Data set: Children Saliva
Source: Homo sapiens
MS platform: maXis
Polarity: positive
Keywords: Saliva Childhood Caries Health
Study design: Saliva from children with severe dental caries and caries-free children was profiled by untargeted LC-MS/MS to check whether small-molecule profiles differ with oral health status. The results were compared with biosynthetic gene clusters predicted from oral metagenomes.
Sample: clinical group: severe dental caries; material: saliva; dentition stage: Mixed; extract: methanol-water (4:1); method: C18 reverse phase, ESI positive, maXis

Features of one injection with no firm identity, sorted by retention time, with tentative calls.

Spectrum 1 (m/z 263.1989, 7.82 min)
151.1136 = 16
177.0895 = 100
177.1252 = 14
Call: Tentative composition C15H28NaO2+. Another ion of the same compound would help confirm this.
Peaks: 177.0895 C9H14NaO2+ loss of C6H14 | 177.1252 C10H18NaO+ loss of C5H10O

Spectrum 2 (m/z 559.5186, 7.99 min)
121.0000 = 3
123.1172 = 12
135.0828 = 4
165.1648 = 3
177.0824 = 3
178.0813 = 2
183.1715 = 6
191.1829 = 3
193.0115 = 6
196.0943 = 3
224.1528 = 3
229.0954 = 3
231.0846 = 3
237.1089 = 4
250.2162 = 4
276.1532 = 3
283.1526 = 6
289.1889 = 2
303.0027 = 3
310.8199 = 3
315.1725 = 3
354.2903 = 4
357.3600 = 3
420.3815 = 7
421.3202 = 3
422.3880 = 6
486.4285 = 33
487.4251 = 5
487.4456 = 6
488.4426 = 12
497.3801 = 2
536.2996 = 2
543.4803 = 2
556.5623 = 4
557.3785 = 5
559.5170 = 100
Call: Low-mass fragments fit 165.1648 C12H21+, 123.1172 C9H15+. Candidate ion formulas, none certain: C36H67N2O2+, score 0.23.

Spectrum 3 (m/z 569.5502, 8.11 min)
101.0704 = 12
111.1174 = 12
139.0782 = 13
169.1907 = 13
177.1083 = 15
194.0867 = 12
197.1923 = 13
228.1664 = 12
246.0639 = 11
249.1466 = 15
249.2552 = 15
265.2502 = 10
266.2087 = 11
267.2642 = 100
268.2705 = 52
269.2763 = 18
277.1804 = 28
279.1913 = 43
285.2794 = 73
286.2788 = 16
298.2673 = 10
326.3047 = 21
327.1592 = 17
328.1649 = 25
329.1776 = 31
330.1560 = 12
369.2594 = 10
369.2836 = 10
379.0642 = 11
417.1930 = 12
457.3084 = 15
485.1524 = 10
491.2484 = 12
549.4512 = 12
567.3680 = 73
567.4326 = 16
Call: Tentative composition C36H73O4+. Much of the strong signal is not assigned to this ion.

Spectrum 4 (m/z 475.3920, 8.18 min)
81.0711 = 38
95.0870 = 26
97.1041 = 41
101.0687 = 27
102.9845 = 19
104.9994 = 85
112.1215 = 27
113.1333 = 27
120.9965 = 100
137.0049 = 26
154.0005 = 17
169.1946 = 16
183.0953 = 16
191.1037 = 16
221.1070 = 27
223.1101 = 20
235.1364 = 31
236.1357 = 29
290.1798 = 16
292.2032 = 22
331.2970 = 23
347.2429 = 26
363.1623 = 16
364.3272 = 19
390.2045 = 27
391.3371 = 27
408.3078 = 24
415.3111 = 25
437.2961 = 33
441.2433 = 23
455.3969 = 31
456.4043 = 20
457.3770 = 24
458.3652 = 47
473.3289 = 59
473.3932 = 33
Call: Mass differences fit NH3 to 458.3652. Low-mass fragments fit 169.1946 C12H25+, 113.1333 C8H17+.

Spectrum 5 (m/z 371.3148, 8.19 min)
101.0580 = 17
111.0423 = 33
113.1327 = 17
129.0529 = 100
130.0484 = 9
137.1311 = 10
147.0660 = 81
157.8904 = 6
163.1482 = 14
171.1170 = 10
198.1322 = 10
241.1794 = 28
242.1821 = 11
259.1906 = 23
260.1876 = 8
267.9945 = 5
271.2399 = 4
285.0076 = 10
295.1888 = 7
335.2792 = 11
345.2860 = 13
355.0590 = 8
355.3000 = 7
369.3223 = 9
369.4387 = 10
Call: Ion formula C22H43O4+; adduct and structure open. This scan alone may not settle the call.

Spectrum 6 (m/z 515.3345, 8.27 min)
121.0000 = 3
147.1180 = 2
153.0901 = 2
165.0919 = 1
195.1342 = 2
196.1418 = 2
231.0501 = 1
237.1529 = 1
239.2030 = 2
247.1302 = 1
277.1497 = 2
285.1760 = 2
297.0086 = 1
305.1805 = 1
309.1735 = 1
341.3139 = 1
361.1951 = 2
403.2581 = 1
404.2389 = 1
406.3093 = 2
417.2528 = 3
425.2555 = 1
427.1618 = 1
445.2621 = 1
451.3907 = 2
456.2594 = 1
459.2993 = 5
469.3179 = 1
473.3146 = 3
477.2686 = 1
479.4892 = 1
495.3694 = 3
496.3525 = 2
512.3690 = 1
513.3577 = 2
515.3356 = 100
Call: Mass differences fit C3H9N to 456.2594. Low-mass fragments fit 165.0919 C10H13O2+.

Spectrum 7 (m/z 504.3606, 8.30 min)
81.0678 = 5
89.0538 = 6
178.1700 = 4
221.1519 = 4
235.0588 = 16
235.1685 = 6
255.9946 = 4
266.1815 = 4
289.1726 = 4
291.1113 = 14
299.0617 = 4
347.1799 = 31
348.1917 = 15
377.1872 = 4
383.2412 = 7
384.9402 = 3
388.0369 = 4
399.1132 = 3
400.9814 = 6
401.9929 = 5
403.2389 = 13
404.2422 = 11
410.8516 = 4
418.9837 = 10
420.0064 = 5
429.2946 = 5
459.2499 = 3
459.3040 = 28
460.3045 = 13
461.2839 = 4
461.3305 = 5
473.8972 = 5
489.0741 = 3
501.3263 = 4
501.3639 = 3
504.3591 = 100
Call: Tentative composition C32H46N3O2+. This scan alone may not settle the call.

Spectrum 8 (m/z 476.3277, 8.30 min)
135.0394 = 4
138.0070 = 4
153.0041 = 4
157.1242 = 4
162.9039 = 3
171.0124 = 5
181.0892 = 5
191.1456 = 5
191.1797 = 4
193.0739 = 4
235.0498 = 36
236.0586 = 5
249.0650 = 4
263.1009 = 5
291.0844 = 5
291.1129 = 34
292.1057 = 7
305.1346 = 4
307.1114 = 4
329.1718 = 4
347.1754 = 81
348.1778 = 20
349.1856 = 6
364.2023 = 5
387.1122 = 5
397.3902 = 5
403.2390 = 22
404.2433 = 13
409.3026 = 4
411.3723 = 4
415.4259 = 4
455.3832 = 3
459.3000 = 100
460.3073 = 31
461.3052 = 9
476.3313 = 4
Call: Tentatively bis(2,4-ditert-butylphenyl) hydrogen phosphite, CC(C)(C)c1ccc(OP(O)Oc2ccc(C(C)(C)C)cc2C(C)(C)C)c(C(C)(C)C)c1 (C28H43O3P, [M+NH4]+).
Peaks: 191.1797 C14H23+ | 291.1129 C16H20O3P+ | 347.1754 C20H28O3P+ | 364.2023 C20H31NO3P+ | 403.2390 C24H36O3P+ loss of C4H11N | 459.3000 C28H44O3P+ loss of NH3 | 460.3073 C28H45O3P+• | 476.3313 C28H47NO3P+ (precursor)
Possible structures for C28H43O3P [M+NH4]+ (probability): bis(2,4-ditert-butylphenyl) hydrogen phosphite, CC(C)(C)c1ccc(OP(O)Oc2ccc(C(C)(C)C)cc2C(C)(C)C)c(C(C)(C)C)c1 53% | something else 47%

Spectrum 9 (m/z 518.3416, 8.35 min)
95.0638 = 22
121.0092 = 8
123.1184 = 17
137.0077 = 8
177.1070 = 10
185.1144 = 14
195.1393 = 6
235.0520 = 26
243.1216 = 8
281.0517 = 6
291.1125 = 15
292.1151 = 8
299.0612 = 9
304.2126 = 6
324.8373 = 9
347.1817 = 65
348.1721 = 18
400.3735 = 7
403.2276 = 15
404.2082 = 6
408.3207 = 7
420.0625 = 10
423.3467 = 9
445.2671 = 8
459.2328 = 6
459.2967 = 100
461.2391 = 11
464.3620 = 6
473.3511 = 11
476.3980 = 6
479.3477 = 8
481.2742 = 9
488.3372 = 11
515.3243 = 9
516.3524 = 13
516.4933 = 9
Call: Tentative composition C30H49NO4P+. This scan alone may not settle the call. Much of the strong signal is not assigned to this ion.

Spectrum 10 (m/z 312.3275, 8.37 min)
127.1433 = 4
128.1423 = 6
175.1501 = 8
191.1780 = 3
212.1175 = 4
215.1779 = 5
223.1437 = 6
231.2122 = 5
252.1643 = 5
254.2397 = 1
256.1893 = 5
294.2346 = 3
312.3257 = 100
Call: Tentative composition C20H42NO+. This scan alone may not settle the call.

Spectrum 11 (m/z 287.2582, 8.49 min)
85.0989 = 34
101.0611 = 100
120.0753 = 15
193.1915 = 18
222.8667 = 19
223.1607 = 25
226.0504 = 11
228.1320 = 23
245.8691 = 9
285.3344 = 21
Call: Tentative composition C17H35O3+. Much of the strong signal is not assigned to this ion.

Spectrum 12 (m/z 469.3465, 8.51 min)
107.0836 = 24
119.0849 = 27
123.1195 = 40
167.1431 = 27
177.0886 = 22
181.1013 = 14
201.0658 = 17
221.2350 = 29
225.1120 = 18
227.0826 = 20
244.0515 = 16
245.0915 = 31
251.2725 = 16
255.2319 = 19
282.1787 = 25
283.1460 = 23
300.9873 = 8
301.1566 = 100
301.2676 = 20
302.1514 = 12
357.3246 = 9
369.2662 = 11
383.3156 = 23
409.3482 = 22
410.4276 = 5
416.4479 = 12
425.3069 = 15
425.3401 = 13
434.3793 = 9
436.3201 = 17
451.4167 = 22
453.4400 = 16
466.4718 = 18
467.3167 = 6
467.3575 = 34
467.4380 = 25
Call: Tentative composition C27H50O4P+. This scan alone may not settle the call.

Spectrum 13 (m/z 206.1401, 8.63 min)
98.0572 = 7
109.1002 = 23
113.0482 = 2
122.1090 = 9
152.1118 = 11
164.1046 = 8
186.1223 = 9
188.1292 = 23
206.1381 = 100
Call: Tentatively Dexpanthenol, CC(C)(CO)C(O)C(=O)NCCCO (C9H19NO4, [M+H]+). This scan alone may not settle the call.
Peaks: 109.1002 C8H13+ loss of CH7NO4 | 188.1292 C9H18NO3+ loss of H2O | 206.1381 C9H20NO4+ (precursor)
Possible structures for C9H19NO4 [M+H]+ (probability): Dexpanthenol, CC(C)(CO)C(O)C(=O)NCCCO 65% | something else 35%

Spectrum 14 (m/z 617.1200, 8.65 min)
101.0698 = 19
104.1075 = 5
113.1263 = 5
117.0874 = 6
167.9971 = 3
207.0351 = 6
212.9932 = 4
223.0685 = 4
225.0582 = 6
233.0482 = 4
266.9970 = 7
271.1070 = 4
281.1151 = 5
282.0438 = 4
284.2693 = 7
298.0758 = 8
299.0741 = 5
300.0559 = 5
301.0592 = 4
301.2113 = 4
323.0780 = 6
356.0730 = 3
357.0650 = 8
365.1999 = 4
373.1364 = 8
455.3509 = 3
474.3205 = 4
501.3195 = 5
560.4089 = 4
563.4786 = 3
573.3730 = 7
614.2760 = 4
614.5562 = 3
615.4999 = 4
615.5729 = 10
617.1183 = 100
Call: Low-mass fragments fit 104.1075 C5H14NO+, 101.0698 C4H9N2O+.

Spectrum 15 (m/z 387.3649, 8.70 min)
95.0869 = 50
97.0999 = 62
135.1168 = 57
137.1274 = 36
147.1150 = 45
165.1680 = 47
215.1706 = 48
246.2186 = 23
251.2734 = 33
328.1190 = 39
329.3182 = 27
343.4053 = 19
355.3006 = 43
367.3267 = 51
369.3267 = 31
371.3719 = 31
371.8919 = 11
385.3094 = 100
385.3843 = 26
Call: Tentative composition C27H47O+. This scan alone may not settle the call. Much of the strong signal is not assigned to this ion.

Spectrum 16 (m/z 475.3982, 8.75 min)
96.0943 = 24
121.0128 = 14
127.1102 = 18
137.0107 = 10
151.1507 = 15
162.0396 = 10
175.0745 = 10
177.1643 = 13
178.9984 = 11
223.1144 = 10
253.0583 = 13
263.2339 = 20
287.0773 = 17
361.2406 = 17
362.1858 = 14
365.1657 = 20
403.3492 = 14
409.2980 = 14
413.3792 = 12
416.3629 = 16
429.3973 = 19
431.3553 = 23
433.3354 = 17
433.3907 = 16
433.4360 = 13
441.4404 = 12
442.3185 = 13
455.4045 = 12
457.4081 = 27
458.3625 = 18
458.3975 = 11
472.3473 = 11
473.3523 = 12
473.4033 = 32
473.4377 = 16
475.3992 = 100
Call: Not annotated.
